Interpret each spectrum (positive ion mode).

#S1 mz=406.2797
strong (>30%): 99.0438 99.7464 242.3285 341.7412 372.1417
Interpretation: Composition C20H40NO7+; not identified further. A better scan would help confirm this. Much of the strong signal is not assigned to this ion. The spectrum may be mixed. Observed at 706 s. CE 30.

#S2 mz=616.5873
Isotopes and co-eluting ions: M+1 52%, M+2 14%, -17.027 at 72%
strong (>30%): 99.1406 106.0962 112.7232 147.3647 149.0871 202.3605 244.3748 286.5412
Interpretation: Ion formula probably C37H78NO5+. This ion alone may not settle the call. Much of the strong signal is not assigned to this ion. Observed at 706 s. CE 30.

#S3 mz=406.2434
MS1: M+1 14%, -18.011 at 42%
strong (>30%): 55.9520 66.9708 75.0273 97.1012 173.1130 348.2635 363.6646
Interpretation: Ion formula probably C19H36NO8+. A better scan would help confirm this. Much of the strong signal is not assigned to this ion. Observed at 707 s. CE 30.

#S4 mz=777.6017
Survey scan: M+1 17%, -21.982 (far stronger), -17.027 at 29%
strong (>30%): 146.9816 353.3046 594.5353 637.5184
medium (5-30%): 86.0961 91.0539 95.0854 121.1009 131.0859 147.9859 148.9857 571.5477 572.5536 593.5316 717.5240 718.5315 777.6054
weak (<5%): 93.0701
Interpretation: Low-mass fragments fit 121.1009 C9H13+, 95.0854 C7H11+, 91.0539 C7H7+, 86.0961 C5H12N+. Observed at 707 s. CE 30.

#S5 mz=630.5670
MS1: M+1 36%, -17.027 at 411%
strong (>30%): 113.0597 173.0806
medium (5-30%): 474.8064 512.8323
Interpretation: Ion C37H76NO6+, likely [M+NH4]+ of C37H72O6; structure open. A better scan would help confirm this. Observed at 707 s. CE 30.
Peak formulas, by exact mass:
- 113.0597 C6H9O2+
- 173.0806 C8H13O4+

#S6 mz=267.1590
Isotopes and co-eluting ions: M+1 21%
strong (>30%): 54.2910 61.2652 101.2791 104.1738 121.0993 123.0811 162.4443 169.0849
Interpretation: Composition C15H23O4+; not identified further. Much of the strong signal is not assigned to this ion. Observed at 707 s. CE 30.

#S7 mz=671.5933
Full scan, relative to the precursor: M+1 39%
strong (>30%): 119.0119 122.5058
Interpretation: Ion formula probably C39H79N2O6+. This ion alone may not settle the call. Observed at 707 s. CE 30.

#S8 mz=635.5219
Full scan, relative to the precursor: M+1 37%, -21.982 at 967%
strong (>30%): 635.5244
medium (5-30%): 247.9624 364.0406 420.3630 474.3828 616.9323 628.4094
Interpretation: Ion formula probably C37H72NaO6+. This ion alone may not settle the call. Observed at 708 s. CE 30.

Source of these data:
Species: Caenorhabditis elegans
MS platform: Thermo Orbitrap ID-X Tribrid
Method: positive mode lipidomics, C18
Genotype: osm-8(dr170) mutant
Material: whole worms (day 1 adults)
Time: day 1 adult
Medium: NGM plates with OP50, 51 mM NaCl
Run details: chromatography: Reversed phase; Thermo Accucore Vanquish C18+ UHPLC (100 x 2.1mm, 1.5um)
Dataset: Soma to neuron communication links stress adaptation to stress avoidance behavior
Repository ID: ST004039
